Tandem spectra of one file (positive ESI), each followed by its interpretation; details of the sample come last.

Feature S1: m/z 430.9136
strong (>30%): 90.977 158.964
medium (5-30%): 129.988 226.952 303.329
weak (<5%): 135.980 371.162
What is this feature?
Likely salt cluster ion: C6H6O12Na7+. Confidence 0.84. It comes off at 734 s.

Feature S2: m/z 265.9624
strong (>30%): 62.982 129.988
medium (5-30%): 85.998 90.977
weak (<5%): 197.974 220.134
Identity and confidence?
Likely inorganic or metal-containing ion. Confidence 0.80. It comes off at 735 s.

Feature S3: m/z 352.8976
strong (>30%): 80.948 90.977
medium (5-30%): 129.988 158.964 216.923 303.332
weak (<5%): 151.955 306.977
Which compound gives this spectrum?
Likely inorganic or metal-containing ion. Confidence 0.80. It comes off at 737 s.

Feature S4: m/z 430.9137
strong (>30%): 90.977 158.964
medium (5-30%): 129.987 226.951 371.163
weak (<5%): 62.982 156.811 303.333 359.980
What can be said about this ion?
Likely salt cluster ion: C6H6O12Na7+. Confidence 0.84. It comes off at 740 s.

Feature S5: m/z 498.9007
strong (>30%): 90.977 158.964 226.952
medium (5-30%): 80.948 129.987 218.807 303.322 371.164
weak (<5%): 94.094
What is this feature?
Likely salt cluster ion: C7H3O10F6Na6+. Confidence 0.96. It comes off at 740 s.

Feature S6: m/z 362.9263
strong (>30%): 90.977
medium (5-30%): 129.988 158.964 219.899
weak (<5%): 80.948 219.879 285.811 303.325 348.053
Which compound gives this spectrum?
Likely inorganic or metal-containing ion. Confidence 0.80. It comes off at 741 s.

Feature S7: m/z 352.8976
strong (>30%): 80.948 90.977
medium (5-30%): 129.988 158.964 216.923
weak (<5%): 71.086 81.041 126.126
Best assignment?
Likely inorganic or metal-containing ion. Confidence 0.80. It comes off at 742 s.

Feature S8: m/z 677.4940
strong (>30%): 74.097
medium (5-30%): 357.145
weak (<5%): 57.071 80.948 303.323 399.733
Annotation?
Small ions: 74.097 C4H12N+. Tentative formulas, best first: C35H69N2O10+, score 0.32. It comes off at 745 s.

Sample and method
Source given for the study: environmental samples
Acquired on: Q Exactive HF
Preparation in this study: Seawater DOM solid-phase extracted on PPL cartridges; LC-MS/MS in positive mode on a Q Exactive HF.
Run details: method: LC-MS/MS positive mode, Q Exactive HF; material: seawater dissolved organic matter; setting: incubation experiment E3; extract: PPL solid-phase extraction
Title: LC-MS/MS based non-targeted metabolomics from PPL solid-phase-extracted DOM from EXPORTS
